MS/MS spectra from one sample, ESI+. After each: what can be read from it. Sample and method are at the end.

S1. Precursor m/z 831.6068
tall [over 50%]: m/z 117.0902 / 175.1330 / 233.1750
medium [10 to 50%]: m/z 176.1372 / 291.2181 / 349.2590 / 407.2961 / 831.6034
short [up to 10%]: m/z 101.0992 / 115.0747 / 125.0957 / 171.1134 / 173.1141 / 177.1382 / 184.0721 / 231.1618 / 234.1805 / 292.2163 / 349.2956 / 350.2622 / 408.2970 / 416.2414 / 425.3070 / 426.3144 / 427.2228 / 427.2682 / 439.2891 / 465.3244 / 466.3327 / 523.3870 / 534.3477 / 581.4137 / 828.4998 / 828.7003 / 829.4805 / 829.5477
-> [M+H]+ of C42H86O15, probably CC(O)COC(C)COC(C)COC(C)COC(C)COC(C)COC(C)COC(C)COC(C)COC(C)COC(C)COC(C)COC(C)COC(C)CO. Likely class: Organooxygen compounds. Confidence 0.73. RT = 5.9 min.
Ranked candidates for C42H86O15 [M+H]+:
  73% CC(O)COC(C)COC(C)COC(C)COC(C)COC(C)COC(C)COC(C)COC(C)COC(C)COC(C)COC(C)COC(C)COC(C)CO
  27% none of these
Assigned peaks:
  831.6034 precursor
  439.2891 C21H43O9+
  427.2682 C23H39O7+
  407.2961 C28H39O2+
  349.2956 C19H41O5+
  349.2590 C18H37O6+
  233.1750 C12H25O4+
  175.1330 C9H19O3+
  125.0957 C8H13O+
  117.0902 C6H13O2+
  115.0747 C6H11O2+

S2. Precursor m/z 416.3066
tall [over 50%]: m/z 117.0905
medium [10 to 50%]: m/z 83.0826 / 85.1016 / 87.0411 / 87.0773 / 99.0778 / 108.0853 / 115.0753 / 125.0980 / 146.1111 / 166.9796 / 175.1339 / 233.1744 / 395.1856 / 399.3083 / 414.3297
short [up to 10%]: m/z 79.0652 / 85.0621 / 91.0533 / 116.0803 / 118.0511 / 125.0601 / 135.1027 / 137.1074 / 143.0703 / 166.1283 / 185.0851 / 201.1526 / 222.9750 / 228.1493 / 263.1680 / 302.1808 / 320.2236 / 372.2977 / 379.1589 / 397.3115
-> By mass alone: 143.0703 C7H11O3+, 137.1074 C8H13N2+, 125.0601 C7H9O2+, 115.0753 C6H11O2+, 85.1016 C6H13+. RT = 5.9 min

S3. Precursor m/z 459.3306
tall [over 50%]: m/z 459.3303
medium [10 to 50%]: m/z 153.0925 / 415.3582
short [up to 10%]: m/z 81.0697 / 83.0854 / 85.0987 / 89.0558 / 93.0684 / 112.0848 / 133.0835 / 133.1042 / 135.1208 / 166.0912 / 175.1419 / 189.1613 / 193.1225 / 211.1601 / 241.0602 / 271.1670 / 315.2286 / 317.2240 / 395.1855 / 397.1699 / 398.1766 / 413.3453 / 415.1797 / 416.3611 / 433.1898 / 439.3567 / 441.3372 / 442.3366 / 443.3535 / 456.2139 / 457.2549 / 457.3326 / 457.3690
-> By mass alone: 83.0854 C6H11+, 81.0697 C6H9+. RT = 6.0 min

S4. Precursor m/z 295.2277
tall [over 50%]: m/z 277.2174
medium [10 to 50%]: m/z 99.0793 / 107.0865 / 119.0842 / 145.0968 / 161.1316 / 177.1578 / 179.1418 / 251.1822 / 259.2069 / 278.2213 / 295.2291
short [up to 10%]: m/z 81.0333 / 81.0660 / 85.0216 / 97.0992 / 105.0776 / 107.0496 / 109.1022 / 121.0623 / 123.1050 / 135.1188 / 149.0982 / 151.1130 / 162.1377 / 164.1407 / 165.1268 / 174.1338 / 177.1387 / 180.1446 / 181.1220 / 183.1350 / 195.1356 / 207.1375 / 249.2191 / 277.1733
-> The ion is C18H31O3+. RT = 5.9 min

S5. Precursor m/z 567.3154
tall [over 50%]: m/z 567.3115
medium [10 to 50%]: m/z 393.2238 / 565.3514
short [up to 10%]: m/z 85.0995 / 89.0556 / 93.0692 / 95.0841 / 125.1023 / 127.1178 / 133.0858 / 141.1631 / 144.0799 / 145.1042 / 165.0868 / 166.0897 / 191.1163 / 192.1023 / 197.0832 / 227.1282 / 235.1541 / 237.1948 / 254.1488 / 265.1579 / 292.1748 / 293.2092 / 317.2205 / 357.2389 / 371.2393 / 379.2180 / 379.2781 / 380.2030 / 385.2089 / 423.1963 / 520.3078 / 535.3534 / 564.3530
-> The ion is C28H48NaO10+. Another ion of the same compound would help confirm this. RT = 6.0 min

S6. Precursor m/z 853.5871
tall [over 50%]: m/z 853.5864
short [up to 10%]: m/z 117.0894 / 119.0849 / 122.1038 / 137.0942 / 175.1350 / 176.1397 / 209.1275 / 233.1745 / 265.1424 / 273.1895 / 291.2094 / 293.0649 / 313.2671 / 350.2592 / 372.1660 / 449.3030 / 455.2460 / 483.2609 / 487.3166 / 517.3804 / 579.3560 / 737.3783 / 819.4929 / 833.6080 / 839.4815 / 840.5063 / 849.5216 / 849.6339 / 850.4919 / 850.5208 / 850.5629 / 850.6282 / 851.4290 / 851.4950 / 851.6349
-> The ion is C42H86NaO15+. Another ion of the same compound would help confirm this. RT = 5.9 min

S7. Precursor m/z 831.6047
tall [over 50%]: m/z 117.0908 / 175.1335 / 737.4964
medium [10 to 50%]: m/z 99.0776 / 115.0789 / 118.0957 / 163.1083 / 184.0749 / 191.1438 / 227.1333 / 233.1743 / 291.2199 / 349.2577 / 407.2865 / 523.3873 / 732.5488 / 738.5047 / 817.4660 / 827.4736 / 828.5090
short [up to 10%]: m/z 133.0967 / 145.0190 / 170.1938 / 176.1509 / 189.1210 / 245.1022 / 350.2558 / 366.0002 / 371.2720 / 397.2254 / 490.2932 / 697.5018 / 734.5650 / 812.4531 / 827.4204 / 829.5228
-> Tentative composition C42H87O15+. RT = 5.9 min

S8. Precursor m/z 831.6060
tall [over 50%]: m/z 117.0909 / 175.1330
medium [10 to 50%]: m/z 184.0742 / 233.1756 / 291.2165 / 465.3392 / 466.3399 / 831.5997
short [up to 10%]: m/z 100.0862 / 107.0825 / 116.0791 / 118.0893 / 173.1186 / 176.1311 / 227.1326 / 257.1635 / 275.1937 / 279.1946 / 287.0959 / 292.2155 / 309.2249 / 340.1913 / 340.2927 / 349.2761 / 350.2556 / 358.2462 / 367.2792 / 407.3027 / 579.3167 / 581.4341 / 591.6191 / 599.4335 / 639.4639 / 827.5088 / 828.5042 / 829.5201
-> [M+H]+ of C42H86O15; best candidate, uncertain: CC(O)COC(C)COC(C)COC(C)COC(C)COC(C)COC(C)COC(C)COC(C)COC(C)COC(C)COC(C)COC(C)COC(C)CO. This scan alone may not settle the call. Confidence 0.66. RT = 5.9 min.
Ranked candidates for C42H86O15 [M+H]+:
  66% CC(O)COC(C)COC(C)COC(C)COC(C)COC(C)COC(C)COC(C)COC(C)COC(C)COC(C)COC(C)COC(C)COC(C)CO
  34% none of these
Assigned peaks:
  831.5997 precursor
  599.4335 C30H63O11+
  291.2165 C15H31O5+
  287.0959 C9H19O10+
  279.1946 C17H27O3+
  233.1756 C12H25O4+
  175.1330 C9H19O3+
  117.0909 C6H13O2+

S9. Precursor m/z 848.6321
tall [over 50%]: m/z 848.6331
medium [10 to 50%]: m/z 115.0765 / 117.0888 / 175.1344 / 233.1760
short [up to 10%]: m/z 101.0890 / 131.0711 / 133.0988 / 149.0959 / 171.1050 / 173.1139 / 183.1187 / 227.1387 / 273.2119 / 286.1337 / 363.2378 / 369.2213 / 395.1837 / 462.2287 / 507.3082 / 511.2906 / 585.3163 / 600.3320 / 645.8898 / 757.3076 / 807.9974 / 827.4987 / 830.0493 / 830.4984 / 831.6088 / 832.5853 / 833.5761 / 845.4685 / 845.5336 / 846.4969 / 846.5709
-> Tentative composition C42H90NO15+. Another ion of the same compound would help confirm this. RT = 5.9 min

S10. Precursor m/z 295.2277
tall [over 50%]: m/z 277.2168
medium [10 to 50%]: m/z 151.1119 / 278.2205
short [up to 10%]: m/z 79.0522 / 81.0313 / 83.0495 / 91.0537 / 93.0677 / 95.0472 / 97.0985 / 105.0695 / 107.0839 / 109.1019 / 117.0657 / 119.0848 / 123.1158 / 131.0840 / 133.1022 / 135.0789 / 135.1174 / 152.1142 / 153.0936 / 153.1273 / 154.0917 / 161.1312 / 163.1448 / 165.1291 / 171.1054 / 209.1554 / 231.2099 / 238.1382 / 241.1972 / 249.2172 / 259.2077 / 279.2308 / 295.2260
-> The ion is C18H31O3+. This scan alone may not settle the call. Confidence 0.96. RT = 5.9 min.
Assigned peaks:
  295.2260 precursor
  277.2168 C18H29O2+ (H2O lost)
  231.2099 C17H27+ (CH2O2 + H2O lost)
  151.1119 C10H15O+
  135.1174 C10H15+
  109.1019 C8H13+
  83.0495 C5H7O+

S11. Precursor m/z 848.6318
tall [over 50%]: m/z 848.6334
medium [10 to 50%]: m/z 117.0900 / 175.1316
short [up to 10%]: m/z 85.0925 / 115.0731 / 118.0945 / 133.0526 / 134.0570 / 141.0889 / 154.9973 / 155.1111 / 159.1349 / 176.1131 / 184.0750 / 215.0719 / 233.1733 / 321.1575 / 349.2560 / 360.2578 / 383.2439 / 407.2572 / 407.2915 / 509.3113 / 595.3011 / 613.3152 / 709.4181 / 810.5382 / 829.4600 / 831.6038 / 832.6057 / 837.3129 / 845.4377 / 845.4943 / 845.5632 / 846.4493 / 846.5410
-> Tentative composition C42H90NO15+. Another ion of the same compound would help confirm this. RT = 5.9 min

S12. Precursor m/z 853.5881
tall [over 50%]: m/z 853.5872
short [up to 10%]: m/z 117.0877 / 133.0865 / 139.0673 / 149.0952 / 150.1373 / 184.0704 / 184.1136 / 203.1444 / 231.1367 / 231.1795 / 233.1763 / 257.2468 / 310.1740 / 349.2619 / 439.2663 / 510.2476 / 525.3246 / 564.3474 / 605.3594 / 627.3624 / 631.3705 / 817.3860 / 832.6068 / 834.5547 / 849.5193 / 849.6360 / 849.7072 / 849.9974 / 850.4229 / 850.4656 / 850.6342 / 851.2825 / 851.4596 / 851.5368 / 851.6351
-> The ion is C42H86NaO15+. Another ion of the same compound would help confirm this. RT = 5.9 min

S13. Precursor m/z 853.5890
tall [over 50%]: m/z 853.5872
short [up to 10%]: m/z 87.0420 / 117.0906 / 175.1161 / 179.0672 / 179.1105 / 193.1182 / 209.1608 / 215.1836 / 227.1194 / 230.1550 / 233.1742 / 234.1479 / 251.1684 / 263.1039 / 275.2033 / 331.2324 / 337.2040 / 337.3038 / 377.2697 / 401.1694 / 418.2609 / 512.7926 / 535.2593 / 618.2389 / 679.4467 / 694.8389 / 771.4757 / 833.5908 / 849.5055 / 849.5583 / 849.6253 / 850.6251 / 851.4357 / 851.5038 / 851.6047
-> Tentative composition C42H86NaO15+. Another ion of the same compound would help confirm this. RT = 5.9 min

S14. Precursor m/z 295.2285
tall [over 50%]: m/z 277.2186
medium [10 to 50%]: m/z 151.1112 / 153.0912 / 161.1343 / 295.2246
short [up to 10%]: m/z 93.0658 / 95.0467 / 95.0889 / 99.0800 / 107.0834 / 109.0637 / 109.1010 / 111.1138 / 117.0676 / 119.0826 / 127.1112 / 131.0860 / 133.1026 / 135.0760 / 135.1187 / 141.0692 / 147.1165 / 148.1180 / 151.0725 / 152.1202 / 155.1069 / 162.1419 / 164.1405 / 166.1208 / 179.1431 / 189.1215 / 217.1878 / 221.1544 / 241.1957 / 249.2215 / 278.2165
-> Precursor loses H2O to 277.2186. By mass alone: 153.0912 C9H13O2+. RT = 5.9 min

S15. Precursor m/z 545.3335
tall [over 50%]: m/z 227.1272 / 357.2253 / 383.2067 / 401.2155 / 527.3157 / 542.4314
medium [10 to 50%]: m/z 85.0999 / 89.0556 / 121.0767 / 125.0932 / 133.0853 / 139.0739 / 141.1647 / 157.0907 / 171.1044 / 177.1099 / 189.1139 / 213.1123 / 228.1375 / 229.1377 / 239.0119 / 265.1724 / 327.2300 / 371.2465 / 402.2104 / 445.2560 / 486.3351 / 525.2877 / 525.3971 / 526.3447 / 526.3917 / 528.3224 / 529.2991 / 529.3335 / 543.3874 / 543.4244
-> The ion is C28H49O10+. This scan alone may not settle the call. RT = 6.0 min
